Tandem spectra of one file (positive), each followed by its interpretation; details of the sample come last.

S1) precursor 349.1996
- 50-100%: 349.2000 [C20H29O5+ precursor]
- 5-20%: 80.9479	67.0547 [C5H7+]	95.0856 [C7H11+]	81.0699 [C6H9+]	79.0545 [C6H7+]	135.0801 [C9H11O+]	318.8177	256.9052	97.0651 [C6H9O+]
Result: Tentative composition C20H29O5+. This scan alone may not settle the call. (p = 0.84). Elutes at 199 s.

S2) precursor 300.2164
- 50-100%: 89.0597	133.0863
- 20-50%: 283.1745
- 5-20%: 177.1127	255.1311	300.2172 [C16H30NO4+ precursor]	83.0855 [C6H11+]
- 0-5%: 80.9478
Result: Likely formula C16H26O4 ([M+NH4]+, ion C16H30NO4+). This scan alone may not settle the call. (p = 0.70). Elutes at 202 s.

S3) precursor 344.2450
- 50-100%: 105.0700 [C8H9+]	123.0805 [C8H11O+]	151.0756 [C9H11O2+]	89.0598
- 20-50%: 95.0855 [C7H11+]	107.0492 [C7H7O+]	79.0545 [C6H7+]	133.0859	169.0866 [C9H13O3+]	81.0700 [C6H9+]
Result: Tentative composition C18H34NO5+. This scan alone may not settle the call. (p = 0.70). Elutes at 202 s.

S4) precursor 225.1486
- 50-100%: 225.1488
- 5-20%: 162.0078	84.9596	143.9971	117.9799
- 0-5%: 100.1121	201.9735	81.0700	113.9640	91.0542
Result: Composition C13H21O3+; not identified further. This scan alone may not settle the call. Elutes at 203 s.

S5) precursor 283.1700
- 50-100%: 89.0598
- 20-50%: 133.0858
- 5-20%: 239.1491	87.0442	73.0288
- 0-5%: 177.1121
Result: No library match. No formula scored well. Low-mass fragments fit 89.0598 C4H9O2+, 87.0442 C4H7O2+, 73.0288 C3H5O2+. Elutes at 204 s.

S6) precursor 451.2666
- 50-100%: 451.2678 [C23H40NaO7+ precursor]
- 20-50%: 321.1674 [C16H26NaO5+]
- 0-5%: 80.9478	91.0550 [C7H7+]	247.8857	89.0597 [C4H9O2+]	162.0979	73.9806
Result: Tentative composition C23H40NaO7+. (p = 0.77). Elutes at 204 s.
Ranked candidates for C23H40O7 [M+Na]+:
20% CCC(OC)C(C)C1OC1C(O)CC=CC=C(C)C1OC(OC)C(OC)CC1OC
80% other

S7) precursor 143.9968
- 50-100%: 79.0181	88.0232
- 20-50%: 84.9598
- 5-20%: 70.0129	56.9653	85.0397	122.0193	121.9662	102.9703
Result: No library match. No formula scored well. Low-mass fragments fit 79.0181 C5H3O+. Elutes at 206 s.

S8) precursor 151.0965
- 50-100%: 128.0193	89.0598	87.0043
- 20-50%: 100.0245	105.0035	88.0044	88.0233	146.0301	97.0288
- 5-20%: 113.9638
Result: Composition C6H15O4+; not identified further. Much of the strong signal is not assigned to this ion. Elutes at 207 s.

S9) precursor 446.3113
- 50-100%: 133.0649 [C9H9O+]
- 5-20%: 151.1120 [C10H15O+]	95.0856 [C7H11+]	81.0338 [C5H5O+]	67.0547 [C5H7+]	95.0492 [C6H7O+]	93.0696 [C7H9+]	79.0544 [C6H7+]	119.0853 [C9H11+]	81.0700 [C6H9+]
Result: Tentative composition C23H44NO7+. Another ion of the same compound would help confirm this. (p = 0.75). Elutes at 208 s.

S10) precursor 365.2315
- 50-100%: 365.2311 [C21H33O5+ precursor]
- 20-50%: 333.2038
- 5-20%: 119.0852 [C9H11+]	83.0857 [C6H11+]	79.0545 [C6H7+]	135.0805 [C9H11O+]	107.0855 [C8H11+]	151.1120 [C10H15O+]	67.0546 [C5H7+]	109.0650 [C7H9O+]
Result: Likely formula C21H32O5 ([M+H]+, ion C21H33O5+). (p = 0.72). Elutes at 210 s.

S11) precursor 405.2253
- 50-100%: 405.2251 [C21H34NaO6+ precursor]
- 5-20%: 95.0855 [C7H11+]	80.9480	93.0700 [C7H9+]	109.1013 [C8H13+]	81.0700 [C6H9+]
- 0-5%: 159.1010 [C8H15O3+]	67.0548 [C5H7+]	107.0854 [C8H11+]	69.0703 [C5H9+]
Result: Tentative composition C21H34NaO6+. Another ion of the same compound would help confirm this. (p = 0.63). Elutes at 211 s.

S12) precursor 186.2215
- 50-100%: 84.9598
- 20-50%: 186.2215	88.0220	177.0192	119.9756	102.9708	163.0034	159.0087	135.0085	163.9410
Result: Composition C12H28N+; not identified further. Much of the strong signal is not assigned to this ion. Elutes at 211 s.

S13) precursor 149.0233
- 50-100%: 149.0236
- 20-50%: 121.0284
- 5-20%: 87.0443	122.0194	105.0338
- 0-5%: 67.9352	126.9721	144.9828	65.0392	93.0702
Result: Composition C8H5O3+; not identified further. This scan alone may not settle the call. Elutes at 212 s.

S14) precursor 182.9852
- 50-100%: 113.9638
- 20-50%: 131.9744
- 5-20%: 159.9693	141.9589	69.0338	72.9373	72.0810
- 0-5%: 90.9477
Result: Reads as inorganic or metal-containing ion. (p = 0.80). Elutes at 213 s.

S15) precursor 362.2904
- 50-100%: 173.1177 [C9H17O3+]	109.1014 [C8H13+]	187.1333 [C10H19O3+]
- 20-50%: 155.1066 [C9H15O2+]	277.2155 [C18H29O2+]	67.0546 [C5H7+]	81.0701 [C6H9+]	125.0961 [C8H13O+]	71.0859 [C5H11+]	195.1378 [C12H19O2+]
Result: Likely formula C19H36O5 ([M+NH4]+, ion C19H40NO5+). (p = 0.98). Elutes at 213 s.

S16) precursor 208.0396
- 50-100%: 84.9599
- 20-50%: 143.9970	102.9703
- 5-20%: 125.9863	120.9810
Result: Likely calcium adduct ion: CaC7H10N3O2+. (p = 0.80). Elutes at 214 s.

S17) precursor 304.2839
- 50-100%: 304.2830 [C17H38NO3+ precursor]	122.0812 [C4H12NO3+]
- 20-50%: 74.0603 [C3H8NO+]	57.0704 [C4H9+]
- 5-20%: 58.0656 [C3H8N+]	71.0859 [C5H11+]	56.0500 [C3H6N+]	85.1014 [C6H13+]	91.0542 [C7H7+]	226.1811
Result: [M+H]+ of C17H37NO3; a weak lead is N,N-bis(2-hydroxyethyl)tridecan-1-amine oxide, CCCCCCCCCCCCC[N+]([O-])(CCO)CCO or something close to it. (p = 0.50). Elutes at 215 s.
Ranked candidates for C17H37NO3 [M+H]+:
50% N,N-bis(2-hydroxyethyl)tridecan-1-amine oxide, CCCCCCCCCCCCC[N+]([O-])(CCO)CCO
3% CCCCCCCCCCCC(C)[N+]([O-])(CCO)CCO (in silico)
47% other

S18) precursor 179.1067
- 50-100%: 179.1066 [C11H15O2+ precursor]	57.0340 [C3H5O+]	56.9653
- 20-50%: 73.0287 [C3H5O2+]	97.9916	116.0020	119.0494 [C8H7O+]	151.0757 [C9H11O2+]
- 5-20%: 58.0656	91.0542 [C7H7+]
Result: Likely formula C11H14O2 ([M+H]+, ion C11H15O2+). (p = 0.85). Elutes at 215 s.
Ranked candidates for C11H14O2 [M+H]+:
10% 1-(4-ethoxyphenyl)propan-1-one, CCOc1ccc(C(=O)CC)cc1
90% other

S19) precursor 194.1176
- 50-100%: 194.1177 [C11H16NO2+ precursor]	135.0441 [C8H7O2+]
- 5-20%: 58.0656 [C3H8N+]
- 0-5%: 89.0597	107.0494 [C7H7O+]
Result: Likely formula C11H16NO2 ([M]+, ion C11H16NO2+). (p = 0.88). Elutes at 216 s.
Ranked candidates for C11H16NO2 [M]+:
57% (4-carboxyphenyl)methyl-trimethylazanium, C[N+](C)(C)Cc1ccc(C(=O)O)cc1
6% (3-carboxyphenyl)methyl-trimethylazanium, C[N+](C)(C)Cc1cccc(C(=O)O)c1
37% other

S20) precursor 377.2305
- 50-100%: 377.2310 [C20H34NaO5+ precursor]
- 5-20%: 247.1306 [C13H20NaO3+]
- 0-5%: 81.0699 [C6H9+]	341.2082	95.0857 [C7H11+]	67.0546 [C5H7+]	107.0858 [C8H11+]	107.0491 [C7H7O+]	93.9836	259.1625
Result: Tentative composition C20H34NaO5+. (p = 0.84). Elutes at 216 s.
Ranked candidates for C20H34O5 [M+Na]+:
14% CCCCCCC=C1CC(CO)(COC(=O)CCCCCC)OC1=O
86% other

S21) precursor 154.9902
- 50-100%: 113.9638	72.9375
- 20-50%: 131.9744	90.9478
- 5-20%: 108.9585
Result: Reads as inorganic or metal-containing ion. (p = 0.80). Elutes at 218 s.

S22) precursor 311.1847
- 50-100%: 209.1175 [C12H17O3+]	237.1123 [C13H17O4+]
- 5-20%: 255.1235 [C13H19O5+]	57.0704 [C4H9+]	89.0600	238.1145	73.0288 [C3H5O2+]	153.0550 [C8H9O3+]	311.1845 [C17H27O5+ precursor]	293.1753 [C17H25O4+]
Result: Likely formula C17H26O5 ([M+H]+, ion C17H27O5+). (p = 0.87). Elutes at 218 s.

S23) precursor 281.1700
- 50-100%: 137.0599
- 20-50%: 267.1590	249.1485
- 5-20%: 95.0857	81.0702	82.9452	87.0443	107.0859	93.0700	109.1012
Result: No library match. No formula scored well. Low-mass fragments fit 109.1012 C8H13+, 107.0859 C8H11+, 95.0857 C7H11+, 93.0700 C7H9+, 87.0443 C4H7O2+, 81.0702 C6H9+. Elutes at 218 s.

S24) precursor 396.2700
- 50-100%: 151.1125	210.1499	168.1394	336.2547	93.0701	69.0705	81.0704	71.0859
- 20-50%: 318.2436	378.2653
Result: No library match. No formula scored well. Low-mass fragments fit 168.1394 C10H18NO+, 151.1125 C10H15O+, 93.0701 C7H9+, 81.0704 C6H9+, 71.0859 C5H11+, 69.0705 C5H9+. Elutes at 219 s.

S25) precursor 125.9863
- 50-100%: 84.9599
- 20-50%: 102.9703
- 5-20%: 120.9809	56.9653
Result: Likely calcium adduct ion: CaC3H4NO2+. (p = 0.65). Elutes at 220 s.

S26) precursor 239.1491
- 50-100%: 89.0598 [C4H9O2+ (*CCOCCO)]
- 20-50%: 133.0860 [C6H13O3+ (*CCOCCOCCO)]
- 5-20%: 73.0288 [C3H5O2+]	93.0701 [C7H9+]	109.1013 [C8H13+]	221.1541	81.0336 [C5H5O+]	195.1228 [C8H19O5+]
- 0-5%: 79.0546 [C6H7+]	177.1116 [C8H17O4+ (*CCOCCOCCOCCO)]
Result: [M+H]+ of C10H22O6, probably pentaethylene glycol, OCCOCCOCCOCCOCCO. Class: Organooxygen compounds. (p = 0.86). Elutes at 221 s.
Ranked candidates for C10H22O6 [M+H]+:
86% pentaethylene glycol, OCCOCCOCCOCCOCCO
14% other

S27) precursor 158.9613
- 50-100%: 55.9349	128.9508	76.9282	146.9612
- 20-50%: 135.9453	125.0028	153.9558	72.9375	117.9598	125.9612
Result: Reads as inorganic or metal-containing ion. (p = 0.80). Elutes at 225 s.

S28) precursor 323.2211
- 50-100%: 163.0754 [C10H11O2+]	323.2197 [C19H31O4+ precursor]	135.0806 [C9H11O+]
- 20-50%: 107.0491 [C7H7O+]	145.0645 [C10H9O+]	117.0700 [C9H9+]
- 5-20%: 91.0544 [C7H7+]	93.0701 [C7H9+]	95.0856 [C7H11+]	119.0858 [C9H11+]
Result: Composition C19H31O4+; not identified further. This scan alone may not settle the call. (p = 0.94). Elutes at 226 s.

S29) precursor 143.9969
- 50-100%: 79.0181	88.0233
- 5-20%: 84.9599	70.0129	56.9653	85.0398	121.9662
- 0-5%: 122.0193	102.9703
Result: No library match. No formula scored well. Low-mass fragments fit 79.0181 C5H3O+. Elutes at 228 s.

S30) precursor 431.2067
- 50-100%: 133.0649 [C9H9O+]
- 20-50%: 119.0856 [C9H11+]
- 5-20%: 135.0805 [C9H11O+]	107.0856 [C8H11+]	69.0339 [C4H5O+]	151.0757 [C9H11O2+]
- 0-5%: 129.0548 [C6H9O3+]	134.0682
Result: Tentative composition C24H31O7+. (p = 0.58). Elutes at 229 s.

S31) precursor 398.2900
- 50-100%: 145.0861 [C7H13O3+]	113.0598 [C6H9O2+]	209.1539 [C13H21O2+]	59.0608
- 20-50%: 101.0709	131.0705 [C6H11O3+]	67.0547 [C5H7+]	335.2218 [C20H31O4+]
- 5-20%: 80.9481	71.0858 [C5H11+]
Result: Likely formula C22H36O5 ([M+NH4]+, ion C22H40NO5+). This scan alone may not settle the call. (p = 0.73). Elutes at 233 s.

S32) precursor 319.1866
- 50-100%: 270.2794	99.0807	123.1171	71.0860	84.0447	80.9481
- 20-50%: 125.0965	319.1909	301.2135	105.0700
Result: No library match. No formula scored well. Low-mass fragments fit 125.0965 C8H13O+, 123.1171 C9H15+, 105.0700 C8H9+, 84.0447 C4H6NO+, 71.0860 C5H11+. Elutes at 236 s.

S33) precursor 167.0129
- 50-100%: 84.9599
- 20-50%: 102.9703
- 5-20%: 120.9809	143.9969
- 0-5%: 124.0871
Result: Likely calcium adduct ion: CaC5H7N2O2+. (p = 0.89). Elutes at 236 s.

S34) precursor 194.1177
- 50-100%: 194.1178 [C11H16NO2+ precursor]	135.0442 [C8H7O2+]
- 5-20%: 58.0656 [C3H8N+]	167.0704
- 0-5%: 95.0492 [C6H7O+]	89.0598	107.0491 [C7H7O+]	136.0473	149.0599 [C9H9O2+]
Result: Likely formula C11H16NO2 ([M]+, ion C11H16NO2+). (p = 0.86). Elutes at 237 s.
Ranked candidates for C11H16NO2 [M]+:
57% (4-carboxyphenyl)methyl-trimethylazanium, C[N+](C)(C)Cc1ccc(C(=O)O)cc1
6% (3-carboxyphenyl)methyl-trimethylazanium, C[N+](C)(C)Cc1cccc(C(=O)O)c1
37% other

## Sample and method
Source given for the study: environmental samples
MS platform: Q Exactive
Preparation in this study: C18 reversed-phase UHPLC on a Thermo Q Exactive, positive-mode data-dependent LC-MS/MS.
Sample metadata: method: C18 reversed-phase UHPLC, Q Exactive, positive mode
Project: EMP 500 Metabolomics
